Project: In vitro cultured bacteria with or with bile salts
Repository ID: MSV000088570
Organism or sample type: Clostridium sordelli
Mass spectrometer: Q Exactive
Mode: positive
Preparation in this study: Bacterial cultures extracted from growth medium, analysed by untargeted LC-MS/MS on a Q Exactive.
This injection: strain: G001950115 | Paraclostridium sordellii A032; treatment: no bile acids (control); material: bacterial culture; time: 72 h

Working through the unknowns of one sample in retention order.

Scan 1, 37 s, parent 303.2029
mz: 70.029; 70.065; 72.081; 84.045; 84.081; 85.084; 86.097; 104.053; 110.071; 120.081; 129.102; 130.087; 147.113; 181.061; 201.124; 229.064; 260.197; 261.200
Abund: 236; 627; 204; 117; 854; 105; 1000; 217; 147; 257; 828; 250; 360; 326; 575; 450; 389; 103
annotation: C3H4NO+; C4H8N+; C4H10N+; C4H6NO+; C5H10N+; -; C5H12N+; -; C5H8N3+; C8H10N+; C6H13N2O+; C6H12NO2+; C6H15N2O2+; -; C9H17N2O3+; -; C12H26N3O3+ (loss of HNCO); -
Interpretation: Tentative composition C13H27N4O4+. This ion alone may not settle the call.

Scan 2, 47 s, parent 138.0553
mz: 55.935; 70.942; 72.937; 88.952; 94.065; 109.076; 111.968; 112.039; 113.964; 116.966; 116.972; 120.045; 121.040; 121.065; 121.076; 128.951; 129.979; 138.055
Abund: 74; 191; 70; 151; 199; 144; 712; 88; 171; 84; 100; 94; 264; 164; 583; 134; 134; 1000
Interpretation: Composition C7H8NO2+; not identified further. Much of the strong signal is not assigned to this ion.

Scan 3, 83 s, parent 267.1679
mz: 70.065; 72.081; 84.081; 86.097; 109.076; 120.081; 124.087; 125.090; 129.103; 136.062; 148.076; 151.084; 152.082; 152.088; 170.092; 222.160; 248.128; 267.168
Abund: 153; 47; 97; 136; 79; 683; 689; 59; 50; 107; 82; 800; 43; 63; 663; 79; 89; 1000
annotation: C4H8N+; C4H10N+; C5H10N+; C5H12N+; C6H9N2+; C8H10N+; -; -; C6H13N2O+; -; C9H10NO+; C6H12N2NaO+; -; -; -; -; -; C12H24N2NaO3+ precursor
Interpretation: Tentatively 6-amino-2-(hexanoylamino)hexanoic acid, CCCCCC(=O)NC(CCCCN)C(=O)O (C12H24N2O3, [M+Na]+). Likely class: Carboxylic acids and derivatives. This ion alone may not settle the call.

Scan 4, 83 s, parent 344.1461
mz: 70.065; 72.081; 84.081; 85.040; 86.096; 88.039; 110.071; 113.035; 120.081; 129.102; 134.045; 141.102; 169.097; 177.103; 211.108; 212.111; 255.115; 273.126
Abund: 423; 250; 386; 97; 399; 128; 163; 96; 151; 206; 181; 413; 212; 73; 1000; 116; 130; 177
annotation: C4H8N+; C4H10N+; C5H10N+; C3H5N2O+; C5H12N+; C3H6NO2+; C5H8N3+; C4H5N2O2+; C8H10N+; C6H13N2O+; C4H8NO4+; C7H13N2O+; C8H13N2O2+; C10H13N2O+; C10H15N2O3+; -; -; -
Interpretation: Ion C14H22N3O7+, likely [M+H]+ of C14H21N3O7; structure open.

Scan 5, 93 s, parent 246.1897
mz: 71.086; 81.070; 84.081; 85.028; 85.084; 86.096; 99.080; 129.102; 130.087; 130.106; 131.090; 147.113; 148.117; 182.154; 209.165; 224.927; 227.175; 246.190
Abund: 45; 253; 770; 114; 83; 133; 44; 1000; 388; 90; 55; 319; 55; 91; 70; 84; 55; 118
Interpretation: Tentatively Leucylleucine, CC(C)CC(N)C(=O)NC(CC(C)C)C(=O)O or a related isomer (C12H24N2O3, [M+H]+). Likely class: Carboxylic acids and derivatives. The selected precursor is its M+1 isotope peak.

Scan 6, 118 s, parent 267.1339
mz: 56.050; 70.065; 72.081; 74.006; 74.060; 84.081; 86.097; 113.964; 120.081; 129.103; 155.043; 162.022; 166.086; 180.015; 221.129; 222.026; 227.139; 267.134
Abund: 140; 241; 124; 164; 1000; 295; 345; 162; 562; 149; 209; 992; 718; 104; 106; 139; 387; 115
annotation: C3H6N+; C4H8N+; C4H10N+; -; C3H8NO+; C5H10N+; C5H12N+; -; C8H10N+; C6H13N2O+; -; -; C9H12NO2+; -; C12H17N2O2+ (loss of CH2O2); -; -; C13H19N2O4+ precursor
Interpretation: Tentatively H-Thr-Phe-OH, CC(O)C(N)C(=O)NC(Cc1ccccc1)C(=O)O or a related isomer (C13H18N2O4, [M+H]+). Likely class: Carboxylic acids and derivatives.
Candidates for C13H18N2O4 [M+H]+, with the chance of each: H-Thr-Phe-OH, CC(O)C(N)C(=O)NC(Cc1ccccc1)C(=O)O, p=0.51 | something else, p=0.49

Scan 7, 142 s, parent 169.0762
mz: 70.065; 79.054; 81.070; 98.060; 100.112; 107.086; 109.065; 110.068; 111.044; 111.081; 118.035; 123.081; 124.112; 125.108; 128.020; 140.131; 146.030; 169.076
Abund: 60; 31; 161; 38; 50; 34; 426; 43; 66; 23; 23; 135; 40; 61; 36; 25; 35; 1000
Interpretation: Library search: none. Formula: undetermined. Small ions: 107.086 C8H11+, 81.070 C6H9+, 79.054 C6H7+.

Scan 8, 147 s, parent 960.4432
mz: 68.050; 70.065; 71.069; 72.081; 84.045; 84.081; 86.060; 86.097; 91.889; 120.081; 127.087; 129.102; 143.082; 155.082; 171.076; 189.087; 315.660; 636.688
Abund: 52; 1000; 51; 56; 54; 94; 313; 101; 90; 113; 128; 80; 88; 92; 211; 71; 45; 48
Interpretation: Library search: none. Formula: undetermined. Small ions: 171.076 C7H11N2O3+, 155.082 C7H11N2O2+, 143.082 C6H11N2O2+, 129.102 C6H13N2O+, 127.087 C6H11N2O+, 120.081 C8H10N+, 86.097 C5H12N+, 86.060 C4H8NO+, 84.081 C5H10N+, 84.045 C4H6NO+, 72.081 C4H10N+, 70.065 C4H8N+, 68.050 C4H6N+. Commonly read as 70.065 (proline immonium), though other structures fit.

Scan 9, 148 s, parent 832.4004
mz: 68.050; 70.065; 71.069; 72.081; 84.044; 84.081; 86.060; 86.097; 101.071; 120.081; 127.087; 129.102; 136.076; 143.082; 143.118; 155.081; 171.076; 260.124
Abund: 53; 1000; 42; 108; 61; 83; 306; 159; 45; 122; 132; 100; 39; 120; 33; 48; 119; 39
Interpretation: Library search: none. Formula: undetermined. Small ions: 171.076 C7H11N2O3+, 143.082 C6H11N2O2+, 129.102 C6H13N2O+, 127.087 C6H11N2O+, 120.081 C8H10N+, 86.097 C5H12N+, 86.060 C4H8NO+, 84.081 C5H10N+, 84.044 C4H6NO+, 72.081 C4H10N+, 70.065 C4H8N+, 68.050 C4H6N+. Commonly read as 86.097 (leucine or isoleucine immonium), 70.065 (proline immonium), though other structures fit.

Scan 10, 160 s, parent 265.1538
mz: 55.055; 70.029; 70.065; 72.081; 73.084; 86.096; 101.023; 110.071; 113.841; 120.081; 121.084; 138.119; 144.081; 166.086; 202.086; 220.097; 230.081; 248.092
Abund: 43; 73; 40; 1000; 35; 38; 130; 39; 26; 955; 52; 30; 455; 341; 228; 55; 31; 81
annotation: C4H7+; C3H4NO+; C4H8N+; C4H10N+; -; -; C4H5O3+; -; -; C8H10N+; -; -; C10H10N+; C9H12NO2+ (loss of C5H9NO); C12H12NO2+ (loss of C2H9NO); C12H14NO3+ (loss of C2H7N); -; -
Interpretation: Tentatively Valylphenylalanine, CC(C)C(N)C(=O)NC(Cc1ccccc1)C(=O)O or a related isomer (C14H20N2O3, [M+H]+). Likely class: Carboxylic acids and derivatives.
Candidates for C14H20N2O3 [M+H]+, with the chance of each: Valylphenylalanine, CC(C)C(N)C(=O)NC(Cc1ccccc1)C(=O)O, p=0.19 | something else, p=0.81

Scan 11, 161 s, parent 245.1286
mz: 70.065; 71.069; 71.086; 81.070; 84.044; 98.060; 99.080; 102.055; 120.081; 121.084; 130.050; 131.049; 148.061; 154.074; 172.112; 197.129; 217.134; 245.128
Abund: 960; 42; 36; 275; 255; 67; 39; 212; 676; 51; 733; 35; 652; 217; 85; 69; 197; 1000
annotation: C4H8N+; -; -; C6H9+; C4H6NO+; C5H8NO+; C6H11O+; C4H8NO2+; C8H10N+; -; -; -; -; C7H10N2O2+•; C12H14N+ (loss of C2H3NO2); -; C13H17N2O+ (loss of CO); C14H17N2O2+ precursor
Interpretation: Likely cyclo(L-Phe-D-Pro), O=C1NC(Cc2ccccc2)C(=O)N2CCCC12 or a close isomer (C14H16N2O2, [M+H]+). Likely class: Carboxylic acids and derivatives.
Candidates for C14H16N2O2 [M+H]+, with the chance of each: cyclo(L-Phe-D-Pro), O=C1NC(Cc2ccccc2)C(=O)N2CCCC12, p=0.77 | O=C1NC(=O)C(Cc2ccccc2)N2CCCC12, p=0.04 | something else, p=0.19

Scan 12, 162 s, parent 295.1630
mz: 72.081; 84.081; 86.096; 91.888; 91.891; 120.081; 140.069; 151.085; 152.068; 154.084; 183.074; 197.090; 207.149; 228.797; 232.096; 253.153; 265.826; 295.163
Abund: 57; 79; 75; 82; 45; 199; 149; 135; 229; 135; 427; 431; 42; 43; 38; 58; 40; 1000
annotation: C4H10N+; C5H10N+; C5H12N+; -; -; C8H10N+; C5H11NNaO2+; C6H12N2NaO+; C6H11NNaO2+; C6H13NNaO2+; C6H12N2NaO3+; C7H14N2NaO3+ (loss of C6H10O); C12H19N2O+ (loss of CH5NaO3); -; -; C11H22N2NaO3+ (loss of C2H2O); -; C13H24N2NaO4+ precursor
Interpretation: Tentative composition C13H24N2NaO4+.

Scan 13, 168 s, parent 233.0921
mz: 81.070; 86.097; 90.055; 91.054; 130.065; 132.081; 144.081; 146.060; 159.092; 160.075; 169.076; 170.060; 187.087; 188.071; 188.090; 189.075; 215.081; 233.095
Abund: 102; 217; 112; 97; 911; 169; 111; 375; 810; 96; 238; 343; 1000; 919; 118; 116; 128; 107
annotation: C6H9+; -; C3H8NO2+; C7H7+; C9H8N+; C9H10N+; C10H10N+ (loss of C2H3NO3); C9H8NO+ (loss of C3H5NO2); C10H11N2+ (loss of C2H2O3); C10H10NO+ (loss of C2H3NO2); C11H9N2+ (loss of CH2O2 + H2O); C11H8NO+ (loss of CH5NO2); C11H11N2O+ (loss of CH2O2); C11H10NO2+ (loss of CH3NO); -; -; C12H11N2O2+ (loss of H2O); C12H13N2O3+ precursor
Interpretation: Tentatively O=CNC(Cc1c[nH]c2ccccc12)C(=O)O (C12H12N2O3, [M+H]+).
Candidates for C12H12N2O3 [M+H]+, with the chance of each: O=CNC(Cc1c[nH]c2ccccc12)C(=O)O, p=0.52 | something else, p=0.48

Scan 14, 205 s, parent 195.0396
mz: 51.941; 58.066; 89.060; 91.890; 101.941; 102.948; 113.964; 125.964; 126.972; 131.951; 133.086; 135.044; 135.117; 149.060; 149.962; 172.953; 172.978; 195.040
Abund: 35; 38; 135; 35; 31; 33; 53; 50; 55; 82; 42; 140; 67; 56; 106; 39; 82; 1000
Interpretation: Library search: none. Formula: undetermined.

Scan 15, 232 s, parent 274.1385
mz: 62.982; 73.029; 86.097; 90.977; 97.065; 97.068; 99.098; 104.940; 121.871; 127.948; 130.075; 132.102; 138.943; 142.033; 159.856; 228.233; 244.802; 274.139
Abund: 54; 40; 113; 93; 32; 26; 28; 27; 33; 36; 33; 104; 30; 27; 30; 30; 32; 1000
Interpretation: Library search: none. Formula: undetermined. Small ions: 132.102 C6H14NO2+, 97.065 C6H9O+, 86.097 C5H12N+, 73.029 C3H5O2+. Commonly read as 86.097 (leucine or isoleucine immonium), though other structures fit.

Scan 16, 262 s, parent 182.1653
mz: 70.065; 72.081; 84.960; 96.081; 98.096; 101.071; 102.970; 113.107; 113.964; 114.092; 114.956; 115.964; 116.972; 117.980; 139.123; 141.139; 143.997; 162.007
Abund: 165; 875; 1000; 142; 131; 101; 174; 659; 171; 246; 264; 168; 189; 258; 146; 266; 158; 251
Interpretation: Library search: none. Formula: undetermined. Small ions: 141.139 C8H17N2+, 139.123 C8H15N2+, 113.107 C6H13N2+, 98.096 C6H12N+, 96.081 C6H10N+, 72.081 C4H10N+, 70.065 C4H8N+. Commonly read as 70.065 (proline immonium), though other structures fit.

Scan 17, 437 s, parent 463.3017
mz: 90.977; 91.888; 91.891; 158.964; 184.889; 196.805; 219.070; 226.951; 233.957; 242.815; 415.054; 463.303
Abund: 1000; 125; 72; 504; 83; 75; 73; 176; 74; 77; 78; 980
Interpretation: Tentative composition C25H44NaO6+. This ion alone may not settle the call. Much of the strong signal is not assigned to this ion.

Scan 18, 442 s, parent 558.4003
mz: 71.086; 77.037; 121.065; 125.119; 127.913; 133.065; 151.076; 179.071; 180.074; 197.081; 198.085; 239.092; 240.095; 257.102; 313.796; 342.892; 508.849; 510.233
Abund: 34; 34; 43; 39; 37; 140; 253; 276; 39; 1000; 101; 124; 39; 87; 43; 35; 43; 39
annotation: -; -; C8H9O+; -; -; C9H9O+; C9H11O2+; C10H11O3+; -; C10H13O4+; -; C12H15O5+; -; C12H17O6+; -; -; -; -
Interpretation: Ion C30H56NO8+, likely [M+NH4]+ of C30H52O8; structure open.
